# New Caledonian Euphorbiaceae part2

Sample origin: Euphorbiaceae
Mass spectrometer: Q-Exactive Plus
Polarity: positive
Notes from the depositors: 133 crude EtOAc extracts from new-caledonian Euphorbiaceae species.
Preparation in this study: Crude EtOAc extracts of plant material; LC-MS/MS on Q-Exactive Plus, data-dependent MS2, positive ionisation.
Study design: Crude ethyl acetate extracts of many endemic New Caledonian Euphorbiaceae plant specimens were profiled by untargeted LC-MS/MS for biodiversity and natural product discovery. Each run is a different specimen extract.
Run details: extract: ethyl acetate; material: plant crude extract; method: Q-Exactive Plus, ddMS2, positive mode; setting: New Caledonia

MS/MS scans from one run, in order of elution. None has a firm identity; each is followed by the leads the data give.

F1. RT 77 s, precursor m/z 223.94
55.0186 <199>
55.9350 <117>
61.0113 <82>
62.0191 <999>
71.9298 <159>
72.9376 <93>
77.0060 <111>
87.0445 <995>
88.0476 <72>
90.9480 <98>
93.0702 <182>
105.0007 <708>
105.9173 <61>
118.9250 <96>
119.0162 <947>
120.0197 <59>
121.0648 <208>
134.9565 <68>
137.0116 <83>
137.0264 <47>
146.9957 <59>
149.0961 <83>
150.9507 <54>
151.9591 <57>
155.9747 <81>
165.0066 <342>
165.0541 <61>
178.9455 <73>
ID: Likely inorganic or metal-containing ion. This scan alone may not settle the call.

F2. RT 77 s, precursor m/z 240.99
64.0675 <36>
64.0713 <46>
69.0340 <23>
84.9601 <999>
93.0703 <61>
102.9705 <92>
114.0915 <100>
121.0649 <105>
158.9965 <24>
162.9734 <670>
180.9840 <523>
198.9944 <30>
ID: Likely inorganic or metal-containing ion.

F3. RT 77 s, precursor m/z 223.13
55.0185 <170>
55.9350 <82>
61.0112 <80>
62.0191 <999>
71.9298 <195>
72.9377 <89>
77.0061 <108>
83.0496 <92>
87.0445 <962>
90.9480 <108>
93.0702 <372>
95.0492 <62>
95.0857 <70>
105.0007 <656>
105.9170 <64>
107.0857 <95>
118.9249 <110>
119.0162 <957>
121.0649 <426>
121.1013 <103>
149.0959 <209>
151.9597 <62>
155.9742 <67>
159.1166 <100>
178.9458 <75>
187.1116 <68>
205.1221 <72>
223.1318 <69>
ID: By mass alone: 149.0959 C10H13O+, 95.0857 C7H11+, 87.0445 C4H7O2+, 83.0496 C5H7O+.

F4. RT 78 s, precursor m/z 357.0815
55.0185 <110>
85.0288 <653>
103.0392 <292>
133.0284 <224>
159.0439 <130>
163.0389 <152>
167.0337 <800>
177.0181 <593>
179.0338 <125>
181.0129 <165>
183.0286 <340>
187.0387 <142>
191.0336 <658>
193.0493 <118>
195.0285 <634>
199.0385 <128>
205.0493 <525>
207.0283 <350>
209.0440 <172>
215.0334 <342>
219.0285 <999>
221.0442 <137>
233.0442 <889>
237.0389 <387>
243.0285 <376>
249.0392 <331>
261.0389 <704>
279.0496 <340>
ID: By mass alone: 103.0392 C4H7O3+, 85.0288 C4H5O2+.

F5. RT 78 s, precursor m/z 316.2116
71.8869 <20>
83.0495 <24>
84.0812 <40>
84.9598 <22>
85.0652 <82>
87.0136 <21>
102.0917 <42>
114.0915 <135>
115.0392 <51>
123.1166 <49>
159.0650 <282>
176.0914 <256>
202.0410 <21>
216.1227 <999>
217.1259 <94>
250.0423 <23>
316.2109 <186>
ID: By mass alone: 115.0392 C5H7O3+, 114.0915 C6H12NO+, 85.0652 C5H9O+.

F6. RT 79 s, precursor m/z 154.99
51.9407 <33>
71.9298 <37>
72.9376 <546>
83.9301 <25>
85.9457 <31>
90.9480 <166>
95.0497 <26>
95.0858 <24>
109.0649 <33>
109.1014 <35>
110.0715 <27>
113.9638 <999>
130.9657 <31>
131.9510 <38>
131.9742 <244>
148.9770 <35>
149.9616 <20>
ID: Likely inorganic or metal-containing ion.

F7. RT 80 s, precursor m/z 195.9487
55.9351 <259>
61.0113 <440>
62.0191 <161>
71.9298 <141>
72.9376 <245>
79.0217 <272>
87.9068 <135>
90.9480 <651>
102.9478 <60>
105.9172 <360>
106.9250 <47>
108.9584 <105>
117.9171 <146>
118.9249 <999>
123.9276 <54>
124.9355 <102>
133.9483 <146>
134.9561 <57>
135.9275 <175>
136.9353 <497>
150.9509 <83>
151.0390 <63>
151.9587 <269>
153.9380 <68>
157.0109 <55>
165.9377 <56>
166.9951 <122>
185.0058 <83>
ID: Likely inorganic or metal-containing ion.

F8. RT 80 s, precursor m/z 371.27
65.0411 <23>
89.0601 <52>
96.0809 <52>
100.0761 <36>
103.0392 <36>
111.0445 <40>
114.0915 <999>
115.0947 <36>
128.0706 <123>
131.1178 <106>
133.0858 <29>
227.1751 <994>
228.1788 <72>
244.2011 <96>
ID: By mass alone: 131.1178 C6H15N2O+, 128.0706 C6H10NO2+, 114.0915 C6H12NO+, 96.0809 C6H10N+, 89.0601 C4H9O2+.

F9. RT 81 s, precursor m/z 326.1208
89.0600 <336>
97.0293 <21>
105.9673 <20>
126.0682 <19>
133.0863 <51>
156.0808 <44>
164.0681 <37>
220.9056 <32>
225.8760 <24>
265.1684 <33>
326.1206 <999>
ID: By mass alone: 156.0808 C11H10N+, 89.0600 C4H9O2+.

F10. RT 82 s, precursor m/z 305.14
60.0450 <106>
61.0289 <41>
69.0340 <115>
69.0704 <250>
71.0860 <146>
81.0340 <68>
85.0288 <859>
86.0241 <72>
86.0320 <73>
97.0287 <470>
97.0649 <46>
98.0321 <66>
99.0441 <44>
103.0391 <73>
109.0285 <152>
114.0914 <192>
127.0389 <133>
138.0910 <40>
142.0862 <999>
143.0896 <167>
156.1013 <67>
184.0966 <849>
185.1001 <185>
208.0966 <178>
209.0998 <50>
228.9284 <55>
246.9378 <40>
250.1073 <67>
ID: By mass alone: 127.0389 C6H7O3+, 114.0914 C6H12NO+, 109.0285 C6H5O2+, 103.0391 C4H7O3+, 97.0287 C5H5O2+, 86.0241 C3H4NO2+, 85.0288 C4H5O2+, 81.0340 C5H5O+, 71.0860 C5H11+, 69.0704 C5H9+, 69.0340 C4H5O+.

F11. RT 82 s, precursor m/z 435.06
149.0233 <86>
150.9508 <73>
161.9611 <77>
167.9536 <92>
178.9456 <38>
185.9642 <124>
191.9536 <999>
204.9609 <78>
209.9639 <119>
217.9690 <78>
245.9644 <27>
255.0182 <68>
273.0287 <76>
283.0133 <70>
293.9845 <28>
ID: Likely inorganic or metal-containing ion.

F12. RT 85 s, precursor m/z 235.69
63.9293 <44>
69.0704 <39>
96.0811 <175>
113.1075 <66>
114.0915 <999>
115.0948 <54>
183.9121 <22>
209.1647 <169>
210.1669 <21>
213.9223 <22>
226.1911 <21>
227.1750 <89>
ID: No confident match or formula.

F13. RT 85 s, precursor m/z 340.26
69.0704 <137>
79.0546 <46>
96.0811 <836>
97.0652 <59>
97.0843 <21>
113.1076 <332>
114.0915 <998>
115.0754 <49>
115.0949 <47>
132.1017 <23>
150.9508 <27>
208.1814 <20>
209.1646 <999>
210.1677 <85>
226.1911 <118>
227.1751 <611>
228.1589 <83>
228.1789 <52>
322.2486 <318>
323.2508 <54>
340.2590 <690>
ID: By mass alone: 114.0915 C6H12NO+, 113.1076 C6H13N2+, 97.0652 C6H9O+, 96.0811 C6H10N+, 69.0704 C5H9+.

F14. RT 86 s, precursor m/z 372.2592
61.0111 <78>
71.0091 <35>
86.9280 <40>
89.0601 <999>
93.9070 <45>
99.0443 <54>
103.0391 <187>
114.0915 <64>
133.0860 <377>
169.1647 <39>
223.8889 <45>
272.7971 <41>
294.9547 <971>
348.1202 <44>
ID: By mass alone: 114.0915 C6H12NO+, 103.0391 C4H7O3+, 99.0443 C5H7O2+, 89.0601 C4H9O2+.

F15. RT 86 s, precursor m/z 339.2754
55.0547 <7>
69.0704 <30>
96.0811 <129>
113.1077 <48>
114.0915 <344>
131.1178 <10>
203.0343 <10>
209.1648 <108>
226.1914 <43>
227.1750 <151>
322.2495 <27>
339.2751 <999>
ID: By mass alone: 114.0915 C6H12NO+, 113.1077 C6H13N2+, 96.0811 C6H10N+, 69.0704 C5H9+.

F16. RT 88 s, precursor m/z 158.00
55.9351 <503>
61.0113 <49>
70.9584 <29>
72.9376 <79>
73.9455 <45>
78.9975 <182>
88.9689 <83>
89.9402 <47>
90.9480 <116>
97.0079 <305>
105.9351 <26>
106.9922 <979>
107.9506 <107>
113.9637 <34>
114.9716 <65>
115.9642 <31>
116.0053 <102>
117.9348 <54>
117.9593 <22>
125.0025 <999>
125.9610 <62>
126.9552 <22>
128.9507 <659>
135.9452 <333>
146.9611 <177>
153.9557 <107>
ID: Likely inorganic or metal-containing ion.

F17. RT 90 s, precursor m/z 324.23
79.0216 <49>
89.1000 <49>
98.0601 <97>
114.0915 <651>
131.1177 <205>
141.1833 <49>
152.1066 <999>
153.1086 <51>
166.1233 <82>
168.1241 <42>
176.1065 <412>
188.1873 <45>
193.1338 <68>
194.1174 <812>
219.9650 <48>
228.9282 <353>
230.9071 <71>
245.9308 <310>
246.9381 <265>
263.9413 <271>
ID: By mass alone: 166.1233 C10H16NO+, 131.1177 C6H15N2O+, 114.0915 C6H12NO+, 98.0601 C5H8NO+.

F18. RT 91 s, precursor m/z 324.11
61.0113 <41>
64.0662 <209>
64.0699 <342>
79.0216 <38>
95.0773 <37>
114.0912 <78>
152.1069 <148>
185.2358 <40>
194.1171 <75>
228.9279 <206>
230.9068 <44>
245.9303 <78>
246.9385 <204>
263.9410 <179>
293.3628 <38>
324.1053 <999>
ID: By mass alone: 152.1069 C9H14NO+, 114.0912 C6H12NO+.

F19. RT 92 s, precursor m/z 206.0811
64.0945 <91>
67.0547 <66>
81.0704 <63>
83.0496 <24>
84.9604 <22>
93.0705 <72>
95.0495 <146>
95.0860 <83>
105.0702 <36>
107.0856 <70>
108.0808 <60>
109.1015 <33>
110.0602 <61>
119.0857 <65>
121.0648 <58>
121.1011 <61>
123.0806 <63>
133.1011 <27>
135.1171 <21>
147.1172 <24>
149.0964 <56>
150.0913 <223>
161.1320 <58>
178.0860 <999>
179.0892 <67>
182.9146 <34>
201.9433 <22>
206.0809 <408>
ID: By mass alone: 150.0913 C9H12NO+, 123.0806 C8H11O+, 121.0648 C8H9O+, 119.0857 C9H11+, 110.0602 C6H8NO+, 108.0808 C7H10N+, 107.0856 C8H11+, 95.0860 C7H11+, 95.0495 C6H7O+, 93.0705 C7H9+, 81.0704 C6H9+, 67.0547 C5H7+.
